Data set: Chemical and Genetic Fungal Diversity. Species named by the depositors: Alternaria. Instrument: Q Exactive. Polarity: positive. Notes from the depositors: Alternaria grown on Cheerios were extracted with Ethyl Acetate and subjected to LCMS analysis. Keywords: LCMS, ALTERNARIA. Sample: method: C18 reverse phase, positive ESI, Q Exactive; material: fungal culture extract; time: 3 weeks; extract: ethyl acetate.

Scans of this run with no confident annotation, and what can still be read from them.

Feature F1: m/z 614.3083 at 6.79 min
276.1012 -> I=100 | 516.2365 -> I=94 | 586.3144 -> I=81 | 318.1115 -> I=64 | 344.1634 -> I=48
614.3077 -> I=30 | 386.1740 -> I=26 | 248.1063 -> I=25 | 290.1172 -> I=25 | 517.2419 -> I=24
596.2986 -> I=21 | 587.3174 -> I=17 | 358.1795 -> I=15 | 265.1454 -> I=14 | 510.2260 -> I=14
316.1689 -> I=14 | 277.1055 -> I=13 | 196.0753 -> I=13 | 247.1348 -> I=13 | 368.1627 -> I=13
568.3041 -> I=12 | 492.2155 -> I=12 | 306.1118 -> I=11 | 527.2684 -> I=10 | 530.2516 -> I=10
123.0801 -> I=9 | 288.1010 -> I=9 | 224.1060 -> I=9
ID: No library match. Formula candidates: C37H44NO7+ (score 0.32, explains 88%). Mass differences fit H2O to 596.2986, CO to 586.3144, CH2O2 to 568.3041. Low-mass fragments fit 123.0801 C8H11O+.

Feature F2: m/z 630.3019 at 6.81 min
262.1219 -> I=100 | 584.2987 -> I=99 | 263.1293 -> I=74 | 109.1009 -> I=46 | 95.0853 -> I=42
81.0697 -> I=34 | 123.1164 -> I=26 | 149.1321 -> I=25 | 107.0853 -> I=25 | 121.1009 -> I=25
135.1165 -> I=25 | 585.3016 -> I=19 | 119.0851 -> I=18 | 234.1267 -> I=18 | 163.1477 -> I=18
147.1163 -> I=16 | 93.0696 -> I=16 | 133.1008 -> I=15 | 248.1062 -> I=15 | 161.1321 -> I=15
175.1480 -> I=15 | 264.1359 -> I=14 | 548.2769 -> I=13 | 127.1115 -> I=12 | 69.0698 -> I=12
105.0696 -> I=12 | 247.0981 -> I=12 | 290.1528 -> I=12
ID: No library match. Formula candidates: C30H49NO11P+ (score 0.44, explains 96%). Low-mass fragments fit 163.1477 C12H19+, 161.1321 C12H17+, 149.1321 C11H17+, 147.1163 C11H15+, 135.1165 C10H15+, 133.1008 C10H13+, 127.1115 C8H15O+, 123.1164 C9H15+, 121.1009 C9H13+, 119.0851 C9H11+, 109.1009 C8H13+, 107.0853 C8H11+, 105.0696 C8H9+, 95.0853 C7H11+, 93.0696 C7H9+, 81.0697 C6H9+, 69.0698 C5H9+.

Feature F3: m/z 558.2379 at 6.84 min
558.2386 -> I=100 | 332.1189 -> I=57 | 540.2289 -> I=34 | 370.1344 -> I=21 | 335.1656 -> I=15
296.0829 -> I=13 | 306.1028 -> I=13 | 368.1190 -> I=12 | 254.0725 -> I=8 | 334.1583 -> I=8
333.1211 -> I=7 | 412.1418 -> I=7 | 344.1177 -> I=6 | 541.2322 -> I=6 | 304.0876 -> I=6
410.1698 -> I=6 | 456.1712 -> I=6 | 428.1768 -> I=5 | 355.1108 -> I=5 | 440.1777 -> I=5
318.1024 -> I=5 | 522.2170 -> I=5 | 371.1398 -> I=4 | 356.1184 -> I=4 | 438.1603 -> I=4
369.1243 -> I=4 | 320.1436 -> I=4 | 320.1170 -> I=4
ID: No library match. No confident formula.

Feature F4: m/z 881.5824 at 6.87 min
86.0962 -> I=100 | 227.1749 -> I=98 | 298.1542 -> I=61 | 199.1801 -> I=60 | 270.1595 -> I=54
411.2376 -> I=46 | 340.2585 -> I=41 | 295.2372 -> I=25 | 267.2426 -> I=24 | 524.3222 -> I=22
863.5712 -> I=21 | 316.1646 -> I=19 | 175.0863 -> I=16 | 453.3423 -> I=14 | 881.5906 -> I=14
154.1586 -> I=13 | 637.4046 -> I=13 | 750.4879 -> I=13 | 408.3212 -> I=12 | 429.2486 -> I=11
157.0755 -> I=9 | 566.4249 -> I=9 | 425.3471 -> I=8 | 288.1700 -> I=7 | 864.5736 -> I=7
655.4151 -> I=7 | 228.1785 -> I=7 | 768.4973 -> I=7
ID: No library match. No confident formula. Mass differences fit H2O to 863.5712. Low-mass fragments fit 157.0755 C10H9N2+, 154.1586 C10H20N+, 86.0962 C5H12N+.

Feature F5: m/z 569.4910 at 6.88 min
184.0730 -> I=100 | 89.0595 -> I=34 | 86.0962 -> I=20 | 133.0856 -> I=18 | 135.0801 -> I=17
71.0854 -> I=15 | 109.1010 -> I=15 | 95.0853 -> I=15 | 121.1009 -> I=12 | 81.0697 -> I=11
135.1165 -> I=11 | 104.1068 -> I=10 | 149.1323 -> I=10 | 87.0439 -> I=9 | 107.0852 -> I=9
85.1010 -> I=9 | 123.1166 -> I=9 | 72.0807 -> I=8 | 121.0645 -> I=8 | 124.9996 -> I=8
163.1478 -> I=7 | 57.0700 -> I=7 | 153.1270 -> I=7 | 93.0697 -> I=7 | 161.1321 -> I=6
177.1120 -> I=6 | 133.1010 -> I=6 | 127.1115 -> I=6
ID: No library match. No confident formula. Low-mass fragments fit 163.1478 C12H19+, 161.1321 C12H17+, 153.1270 C10H17O+, 149.1323 C11H17+, 135.1165 C10H15+, 135.0801 C9H11O+, 133.1010 C10H13+, 133.0856 C6H13O3+, 127.1115 C8H15O+, 123.1166 C9H15+, 121.1009 C9H13+, 121.0645 C8H9O+, 109.1010 C8H13+, 107.0852 C8H11+, 104.1068 C5H14NO+, 95.0853 C7H11+, 93.0697 C7H9+, 89.0595 C4H9O2+, 87.0439 C4H7O2+, 86.0962 C5H12N+, 85.1010 C6H13+, 81.0697 C6H9+, 72.0807 C4H10N+, 71.0854 C5H11+, 57.0700 C4H9+.

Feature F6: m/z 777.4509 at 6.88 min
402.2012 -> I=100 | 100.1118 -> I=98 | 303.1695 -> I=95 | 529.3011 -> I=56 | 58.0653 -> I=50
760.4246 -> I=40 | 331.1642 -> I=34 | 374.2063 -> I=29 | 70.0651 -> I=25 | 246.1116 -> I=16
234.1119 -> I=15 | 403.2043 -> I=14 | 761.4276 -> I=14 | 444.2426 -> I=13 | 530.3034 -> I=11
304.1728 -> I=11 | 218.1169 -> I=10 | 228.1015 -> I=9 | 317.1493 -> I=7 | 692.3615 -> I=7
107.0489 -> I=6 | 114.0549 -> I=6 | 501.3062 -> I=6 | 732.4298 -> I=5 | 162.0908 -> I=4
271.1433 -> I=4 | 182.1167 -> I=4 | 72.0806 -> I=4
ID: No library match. No confident formula. Mass differences fit NH3 to 760.4246. Low-mass fragments fit 114.0549 C5H8NO2+, 107.0489 C7H7O+, 100.1118 C6H14N+, 70.0651 C4H8N+, 58.0653 C3H8N+.

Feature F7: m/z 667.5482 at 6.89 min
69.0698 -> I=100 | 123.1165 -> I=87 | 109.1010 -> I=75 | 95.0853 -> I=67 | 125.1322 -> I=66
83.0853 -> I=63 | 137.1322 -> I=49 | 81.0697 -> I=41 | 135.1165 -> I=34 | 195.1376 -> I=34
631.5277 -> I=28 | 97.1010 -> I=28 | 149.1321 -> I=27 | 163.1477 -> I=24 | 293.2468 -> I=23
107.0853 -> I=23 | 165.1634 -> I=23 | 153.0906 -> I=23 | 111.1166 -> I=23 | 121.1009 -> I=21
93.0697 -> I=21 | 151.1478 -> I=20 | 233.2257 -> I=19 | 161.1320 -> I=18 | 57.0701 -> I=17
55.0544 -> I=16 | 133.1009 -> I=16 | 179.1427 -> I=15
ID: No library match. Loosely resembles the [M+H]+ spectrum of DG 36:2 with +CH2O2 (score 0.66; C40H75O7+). Formula candidates: C40H75O7+ (score 0.60, explains 100%). Top candidate: [M+H]+ of C40H74O7. Assuming C40H75O7+: main product ions: 631.5277 C40H71O5+, 293.2468 C19H33O2+, 233.2257 C17H29+, 195.1376 C12H19O2+, 179.1427 C12H19O+, 165.1634 C12H21+, 163.1477 C12H19+, 161.1320 C12H17+, 153.0906 C9H13O2+, 151.1478 C11H19+, 149.1321 C11H17+, 137.1322 C10H17+, 135.1165 C10H15+, 133.1009 C10H13+, 125.1322 C9H17+, 123.1165 C9H15+, 121.1009 C9H13+, 111.1166 C8H15+, 109.1010 C8H13+, 107.0853 C8H11+, 97.1010 C7H13+, 95.0853 C7H11+, 93.0697 C7H9+, 83.0853 C6H11+, 81.0697 C6H9+, 69.0698 C5H9+, 57.0701 C4H9+, 55.0544 C4H7+. Mass differences fit 2 H2O to 631.5277.

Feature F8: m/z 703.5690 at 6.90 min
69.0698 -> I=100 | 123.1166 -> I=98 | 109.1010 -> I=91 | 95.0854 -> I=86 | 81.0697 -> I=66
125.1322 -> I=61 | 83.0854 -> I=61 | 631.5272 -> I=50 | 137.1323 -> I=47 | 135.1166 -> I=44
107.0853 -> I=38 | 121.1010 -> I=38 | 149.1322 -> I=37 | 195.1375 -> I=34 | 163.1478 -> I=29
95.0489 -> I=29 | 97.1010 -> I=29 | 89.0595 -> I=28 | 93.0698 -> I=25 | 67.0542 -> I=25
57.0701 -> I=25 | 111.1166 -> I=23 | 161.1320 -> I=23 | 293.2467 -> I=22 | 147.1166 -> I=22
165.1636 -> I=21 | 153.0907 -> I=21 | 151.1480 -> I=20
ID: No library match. Formula candidates: C40H79O9+ (score 0.59, explains 100%). Top candidate: [M+H]+ of C40H78O9. Assuming C40H79O9+: assigned ions: 631.5272 C40H71O5+, 293.2467 C19H33O2+, 195.1375 C12H19O2+, 165.1636 C12H21+, 163.1478 C12H19+, 161.1320 C12H17+, 153.0907 C9H13O2+, 151.1480 C11H19+, 149.1322 C11H17+, 147.1166 C11H15+, 137.1323 C10H17+, 135.1166 C10H15+, 125.1322 C9H17+, 123.1166 C9H15+, 121.1010 C9H13+, 111.1166 C8H15+, 109.1010 C8H13+, 107.0853 C8H11+, 97.1010 C7H13+, 95.0854 C7H11+, 95.0489 C6H7O+, 93.0698 C7H9+, 83.0854 C6H11+, 81.0697 C6H9+, 69.0698 C5H9+, 67.0542 C5H7+, 57.0701 C4H9+.

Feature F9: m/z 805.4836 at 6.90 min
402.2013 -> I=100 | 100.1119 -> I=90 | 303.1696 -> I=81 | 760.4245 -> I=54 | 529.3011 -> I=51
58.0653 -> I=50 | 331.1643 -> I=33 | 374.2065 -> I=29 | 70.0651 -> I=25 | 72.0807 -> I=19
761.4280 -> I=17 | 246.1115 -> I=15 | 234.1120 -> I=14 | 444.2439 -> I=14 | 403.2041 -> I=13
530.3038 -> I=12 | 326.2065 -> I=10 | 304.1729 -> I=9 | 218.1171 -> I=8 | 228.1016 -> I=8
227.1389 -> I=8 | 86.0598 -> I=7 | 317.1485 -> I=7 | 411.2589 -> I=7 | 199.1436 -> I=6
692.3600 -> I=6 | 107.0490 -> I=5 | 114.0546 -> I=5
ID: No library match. No confident formula. Mass differences fit C2H7N to 760.4245. Low-mass fragments fit 114.0546 C5H8NO2+, 107.0490 C7H7O+, 100.1119 C6H14N+, 86.0598 C4H8NO+, 72.0807 C4H10N+, 70.0651 C4H8N+, 58.0653 C3H8N+.

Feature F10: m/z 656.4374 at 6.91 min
89.0595 -> I=100 | 133.0858 -> I=58 | 95.0490 -> I=52 <C6H7O+> | 109.1010 -> I=44 <C8H13+> | 71.0855 -> I=37 <C5H11+>
123.1166 -> I=37 <C9H15+> | 95.0854 -> I=36 <C7H11+> | 87.0439 -> I=33 <C4H7O2+> | 291.2312 -> I=29 <C19H31O2+> | 81.0698 -> I=27 <C6H9+>
67.0542 -> I=24 <C5H7+> | 121.1010 -> I=24 <C9H13+> | 135.1166 -> I=24 <C10H15+> | 107.0853 -> I=24 <C8H11+> | 85.1010 -> I=22 <C6H13+>
69.0698 -> I=21 <C5H9+> | 177.1118 -> I=21 | 57.0701 -> I=21 <C4H9+> | 121.0646 -> I=20 <C8H9O+> | 149.1322 -> I=19 <C11H17+>
83.0853 -> I=16 <C6H11+> | 93.0698 -> I=16 <C7H9+> | 133.1006 -> I=15 <C10H13+> | 247.2052 -> I=14 <C17H27O+> | 147.1164 -> I=13 <C11H15+>
163.1477 -> I=13 <C12H19+> | 99.0803 -> I=13 <C6H11O+> | 309.2416 -> I=12 <C19H33O3+>
ID: Tentative composition C35H62NO10+. A better scan would help confirm this.

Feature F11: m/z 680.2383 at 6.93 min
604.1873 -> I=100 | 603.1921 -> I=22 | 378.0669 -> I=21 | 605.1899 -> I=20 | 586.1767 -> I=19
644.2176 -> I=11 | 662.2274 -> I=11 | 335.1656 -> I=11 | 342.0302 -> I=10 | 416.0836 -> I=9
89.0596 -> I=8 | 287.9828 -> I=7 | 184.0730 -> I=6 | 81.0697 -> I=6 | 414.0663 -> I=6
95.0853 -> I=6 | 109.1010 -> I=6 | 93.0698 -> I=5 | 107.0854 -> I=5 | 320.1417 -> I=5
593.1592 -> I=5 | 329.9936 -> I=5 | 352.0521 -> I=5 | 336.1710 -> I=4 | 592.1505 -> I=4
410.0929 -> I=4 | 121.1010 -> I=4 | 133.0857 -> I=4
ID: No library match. No confident formula. Mass differences fit H2O to 662.2274, 2 H2O to 644.2176. Low-mass fragments fit 109.1010 C8H13+, 107.0854 C8H11+, 95.0853 C7H11+, 93.0698 C7H9+, 89.0596 C4H9O2+, 81.0697 C6H9+.

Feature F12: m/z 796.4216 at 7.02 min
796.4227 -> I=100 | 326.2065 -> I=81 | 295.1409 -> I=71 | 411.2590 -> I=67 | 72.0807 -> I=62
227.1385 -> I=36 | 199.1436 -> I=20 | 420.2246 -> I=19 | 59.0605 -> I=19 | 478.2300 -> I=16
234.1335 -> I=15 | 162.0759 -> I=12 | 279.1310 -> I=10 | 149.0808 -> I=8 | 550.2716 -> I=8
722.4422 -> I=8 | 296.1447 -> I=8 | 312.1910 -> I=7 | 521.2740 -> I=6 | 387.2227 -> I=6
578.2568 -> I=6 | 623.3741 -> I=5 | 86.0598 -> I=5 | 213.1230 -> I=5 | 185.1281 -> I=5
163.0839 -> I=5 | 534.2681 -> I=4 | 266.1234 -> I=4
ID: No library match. No confident formula. Low-mass fragments fit 162.0759 C6H12NO4+, 149.0808 C6H13O4+, 86.0598 C4H8NO+, 72.0807 C4H10N+, 59.0605 C2H7N2+.

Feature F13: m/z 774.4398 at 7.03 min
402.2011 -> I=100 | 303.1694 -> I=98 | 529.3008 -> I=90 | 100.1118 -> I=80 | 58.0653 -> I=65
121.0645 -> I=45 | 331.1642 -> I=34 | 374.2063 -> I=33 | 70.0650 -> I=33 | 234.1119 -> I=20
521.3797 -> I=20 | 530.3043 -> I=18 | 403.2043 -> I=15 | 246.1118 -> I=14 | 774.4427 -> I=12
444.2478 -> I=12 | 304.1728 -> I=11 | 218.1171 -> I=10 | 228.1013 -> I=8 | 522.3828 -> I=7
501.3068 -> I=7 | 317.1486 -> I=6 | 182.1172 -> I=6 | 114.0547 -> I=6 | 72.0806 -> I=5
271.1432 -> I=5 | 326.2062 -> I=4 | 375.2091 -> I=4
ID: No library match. No confident formula. Low-mass fragments fit 121.0645 C8H9O+, 114.0547 C5H8NO2+, 100.1118 C6H14N+, 72.0806 C4H10N+, 70.0650 C4H8N+, 58.0653 C3H8N+.

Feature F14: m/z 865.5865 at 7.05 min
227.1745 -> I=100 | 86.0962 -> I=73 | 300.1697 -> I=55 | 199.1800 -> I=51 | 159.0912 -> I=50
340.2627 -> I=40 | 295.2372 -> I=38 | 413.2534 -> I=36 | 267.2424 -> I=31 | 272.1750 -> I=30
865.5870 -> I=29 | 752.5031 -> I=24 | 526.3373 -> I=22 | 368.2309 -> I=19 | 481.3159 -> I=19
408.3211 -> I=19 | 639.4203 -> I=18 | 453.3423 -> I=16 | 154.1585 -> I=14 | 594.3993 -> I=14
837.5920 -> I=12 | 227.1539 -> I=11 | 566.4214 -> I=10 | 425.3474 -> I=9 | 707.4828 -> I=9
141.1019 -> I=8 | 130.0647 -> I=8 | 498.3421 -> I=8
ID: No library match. No confident formula. Mass differences fit CO to 837.5920. Low-mass fragments fit 159.0912 C10H11N2+, 154.1585 C10H20N+, 141.1019 C7H13N2O+, 130.0647 C9H8N+, 86.0962 C5H12N+.

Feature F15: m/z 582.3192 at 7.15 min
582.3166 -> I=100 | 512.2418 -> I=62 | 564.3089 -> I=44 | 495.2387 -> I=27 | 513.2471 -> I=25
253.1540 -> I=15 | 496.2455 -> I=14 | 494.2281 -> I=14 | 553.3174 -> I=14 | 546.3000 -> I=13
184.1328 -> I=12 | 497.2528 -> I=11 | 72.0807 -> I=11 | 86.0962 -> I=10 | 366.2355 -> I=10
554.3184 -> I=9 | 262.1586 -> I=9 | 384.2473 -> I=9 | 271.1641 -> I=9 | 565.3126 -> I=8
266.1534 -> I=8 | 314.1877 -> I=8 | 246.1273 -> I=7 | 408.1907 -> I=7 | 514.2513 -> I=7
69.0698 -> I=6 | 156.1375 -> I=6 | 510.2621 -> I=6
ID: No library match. Formula candidates: C29H48N3O7S+ (score 0.42, explains 81%). Mass differences fit H2O to 564.3089. Low-mass fragments fit 156.1375 C9H18NO+, 86.0962 C5H12N+, 72.0807 C4H10N+, 69.0698 C5H9+.

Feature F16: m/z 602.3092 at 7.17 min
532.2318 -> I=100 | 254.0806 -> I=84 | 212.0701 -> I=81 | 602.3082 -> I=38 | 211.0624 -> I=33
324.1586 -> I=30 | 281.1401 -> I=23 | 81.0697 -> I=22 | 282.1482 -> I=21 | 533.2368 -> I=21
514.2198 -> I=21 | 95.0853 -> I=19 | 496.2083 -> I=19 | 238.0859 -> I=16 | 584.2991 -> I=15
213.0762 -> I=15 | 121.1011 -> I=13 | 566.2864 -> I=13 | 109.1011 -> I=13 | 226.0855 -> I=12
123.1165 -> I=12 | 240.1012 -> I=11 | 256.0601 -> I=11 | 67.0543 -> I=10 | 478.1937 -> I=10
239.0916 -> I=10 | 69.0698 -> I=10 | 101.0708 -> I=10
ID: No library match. No confident formula. Mass differences fit H2O to 584.2991. Low-mass fragments fit 123.1165 C9H15+, 121.1011 C9H13+, 109.1011 C8H13+, 101.0708 C4H9N2O+, 95.0853 C7H11+, 81.0697 C6H9+, 69.0698 C5H9+, 67.0543 C5H7+.

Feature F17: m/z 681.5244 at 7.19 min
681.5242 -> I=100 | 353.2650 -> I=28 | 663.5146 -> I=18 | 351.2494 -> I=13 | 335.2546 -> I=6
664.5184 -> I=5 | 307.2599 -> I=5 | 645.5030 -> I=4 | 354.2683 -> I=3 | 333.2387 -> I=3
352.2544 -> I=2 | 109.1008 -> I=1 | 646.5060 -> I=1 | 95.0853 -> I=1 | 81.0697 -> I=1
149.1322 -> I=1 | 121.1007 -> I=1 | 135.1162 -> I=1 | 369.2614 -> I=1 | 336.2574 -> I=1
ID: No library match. No confident formula. Mass differences fit H2O to 663.5146, 2 H2O to 645.5030.

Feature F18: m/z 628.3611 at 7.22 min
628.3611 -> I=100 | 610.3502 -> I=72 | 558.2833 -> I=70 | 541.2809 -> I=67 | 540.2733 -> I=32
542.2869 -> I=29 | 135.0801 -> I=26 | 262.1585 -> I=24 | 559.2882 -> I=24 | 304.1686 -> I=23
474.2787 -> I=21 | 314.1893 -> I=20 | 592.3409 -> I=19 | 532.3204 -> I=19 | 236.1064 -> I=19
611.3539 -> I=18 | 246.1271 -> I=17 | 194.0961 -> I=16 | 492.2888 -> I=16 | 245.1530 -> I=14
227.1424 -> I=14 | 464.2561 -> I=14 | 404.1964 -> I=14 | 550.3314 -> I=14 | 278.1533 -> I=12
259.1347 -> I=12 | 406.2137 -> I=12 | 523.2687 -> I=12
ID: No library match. Formula candidates: C31H54N3O8S+ (score 0.39, explains 91%). Mass differences fit H2O to 610.3502, 2 H2O to 592.3409. Low-mass fragments fit 135.0801 C9H11O+.

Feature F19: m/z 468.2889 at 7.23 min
196.1118 -> I=100 <C14H14N+> | 248.1429 -> I=45 <C18H18N+> | 468.2873 -> I=34 <C32H38NO2+ precursor> | 168.0804 -> I=21 <C12H10N+> | 181.0881 -> I=11 <C13H11N+•>
197.1152 -> I=8 | 450.2776 -> I=7 <C32H36NO+ (H2O lost)> | 167.0725 -> I=6 | 249.1459 -> I=5 | 72.0807 -> I=5 <C4H10N+>
154.0648 -> I=5 <C11H8N+> | 201.1269 -> I=5 <C14H17O+> | 109.1010 -> I=5 <C8H13+> | 234.1271 -> I=5 <C17H16N+> | 95.0854 -> I=5 <C7H11+>
198.1271 -> I=5 <C14H16N+> | 274.1588 -> I=5 <C20H20N+ (C12H18O2 lost)> | 215.1422 -> I=5 <C15H19O+> | 260.1427 -> I=5 <C19H18N+> | 81.0697 -> I=4 <C6H9+>
199.1443 -> I=4 | 233.1196 -> I=4 | 255.1332 -> I=4 | 262.1586 -> I=3 | 86.0598 -> I=3
236.1430 -> I=3 | 67.0543 -> I=3 | 264.1378 -> I=3
ID: Tentative composition C32H38NO2+.
